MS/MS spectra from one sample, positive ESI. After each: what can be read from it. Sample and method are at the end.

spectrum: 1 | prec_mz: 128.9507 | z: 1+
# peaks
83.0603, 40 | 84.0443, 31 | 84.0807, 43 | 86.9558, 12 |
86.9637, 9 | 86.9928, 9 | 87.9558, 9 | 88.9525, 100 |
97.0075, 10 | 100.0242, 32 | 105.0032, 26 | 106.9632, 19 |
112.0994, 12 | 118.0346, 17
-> No confident match or formula. RT 0.2 min.

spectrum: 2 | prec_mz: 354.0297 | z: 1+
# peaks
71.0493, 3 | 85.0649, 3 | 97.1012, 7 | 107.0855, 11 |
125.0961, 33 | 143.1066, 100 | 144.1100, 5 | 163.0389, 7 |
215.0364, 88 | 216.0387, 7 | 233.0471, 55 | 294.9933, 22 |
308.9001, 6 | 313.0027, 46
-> Fragments with one fitting formula: 143.1066 C8H15O2+, 125.0961 C8H13O+, 107.0855 C8H11+, 97.1012 C7H13+. RT 0.8 min.

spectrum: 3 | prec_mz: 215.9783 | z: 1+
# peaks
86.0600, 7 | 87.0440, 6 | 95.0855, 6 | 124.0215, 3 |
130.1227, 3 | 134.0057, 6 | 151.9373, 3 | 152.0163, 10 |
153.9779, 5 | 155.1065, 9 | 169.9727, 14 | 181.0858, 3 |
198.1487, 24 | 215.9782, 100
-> Composition C7H6NO3S2+; not identified further. RT 2.3 min.

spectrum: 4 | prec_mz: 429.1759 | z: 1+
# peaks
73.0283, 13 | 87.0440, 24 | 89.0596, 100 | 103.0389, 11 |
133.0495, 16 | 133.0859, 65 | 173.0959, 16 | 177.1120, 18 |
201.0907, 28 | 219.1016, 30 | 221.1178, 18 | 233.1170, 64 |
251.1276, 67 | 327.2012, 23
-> Tentative composition C20H29O10+. This ion alone may not settle the call. (p = 0.63). RT 3.1 min.
Peak assignments: 251.1276 C14H19O4+; 233.1170 C14H17O3+; 221.1178 C13H17O3+; 219.1016 C13H15O3+; 201.0907 C13H13O2+; 177.1120 C8H17O4+; 173.0959 C12H13O+; 133.0859 C6H13O3+; 133.0495 C5H9O4+; 103.0389 C4H7O3+; 89.0596 C4H9O2+; 87.0440 C4H7O2+; 73.0283 C3H5O2+

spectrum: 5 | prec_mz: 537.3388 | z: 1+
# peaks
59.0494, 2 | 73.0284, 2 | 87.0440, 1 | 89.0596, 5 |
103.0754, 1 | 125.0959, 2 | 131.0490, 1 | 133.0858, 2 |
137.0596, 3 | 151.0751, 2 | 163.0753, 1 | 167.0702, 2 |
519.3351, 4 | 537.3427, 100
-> Fragments with one fitting formula: 167.0702 C9H11O3+, 137.0596 C8H9O2+, 133.0858 C6H13O3+, 125.0959 C8H13O+, 103.0754 C5H11O2+, 89.0596 C4H9O2+, 87.0440 C4H7O2+, 73.0284 C3H5O2+, 59.0494 C3H7O+. Often a marker: 133.0858 (polyethylene glycol unit), 89.0596 (polyethylene glycol unit); isomers are possible. RT 4.6 min.

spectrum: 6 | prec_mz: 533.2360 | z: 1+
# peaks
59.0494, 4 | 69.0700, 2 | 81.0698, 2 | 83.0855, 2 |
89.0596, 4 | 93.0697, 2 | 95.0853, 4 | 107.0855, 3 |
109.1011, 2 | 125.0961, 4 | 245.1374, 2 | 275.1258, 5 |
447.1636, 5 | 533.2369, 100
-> Tentative composition C26H38NaO10+. This ion alone may not settle the call. (p = 0.86). RT 5.9 min.
Peak assignments: 533.2369 precursor; 275.1258 C14H20NaO4+; 245.1374 C12H21O5+; 125.0961 C8H13O+; 109.1011 C8H13+; 107.0855 C8H11+; 95.0853 C7H11+; 93.0697 C7H9+; 89.0596 C4H9O2+; 83.0855 C6H11+; 81.0698 C6H9+; 69.0700 C5H9+; 59.0494 C3H7O+

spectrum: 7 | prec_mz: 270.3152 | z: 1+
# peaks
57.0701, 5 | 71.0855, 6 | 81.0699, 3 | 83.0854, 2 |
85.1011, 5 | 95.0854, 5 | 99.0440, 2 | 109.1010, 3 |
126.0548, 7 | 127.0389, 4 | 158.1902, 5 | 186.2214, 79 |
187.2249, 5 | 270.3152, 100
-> Likely formula C18H40N ([M]+, ion C18H40N+). Class: Organonitrogen compounds. (p = 0.74). RT 5.9 min.
Peak assignments: 270.3152 precursor; 186.2214 C12H28N+ (C6H12 lost); 158.1902 C10H24N+; 85.1011 C6H13+; 71.0855 C5H11+; 57.0701 C4H9+

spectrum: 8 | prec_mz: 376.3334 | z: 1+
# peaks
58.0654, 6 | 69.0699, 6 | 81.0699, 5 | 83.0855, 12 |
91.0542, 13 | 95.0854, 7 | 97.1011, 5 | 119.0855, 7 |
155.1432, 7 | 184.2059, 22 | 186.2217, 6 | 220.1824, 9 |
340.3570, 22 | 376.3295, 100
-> Losses from the precursor: HCl to 340.3570. Fragments with one fitting formula: 155.1432 C10H19O+, 119.0855 C9H11+, 97.1011 C7H13+, 95.0854 C7H11+, 91.0542 C7H7+, 83.0855 C6H11+, 81.0699 C6H9+, 69.0699 C5H9+, 58.0654 C3H8N+. Often a marker: 91.0542 (benzyl or tropylium); isomers are possible. RT 6.3 min.

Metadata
Source given for the study: built environment
Instrument: Q Exactive
Sample metadata: method: C18 positive ESI Q Exactive Plus; surface location: Floor 4 floor under water fountain; setting: teaching building; material: linoleum surface swab; extract: 50% ethanol
Data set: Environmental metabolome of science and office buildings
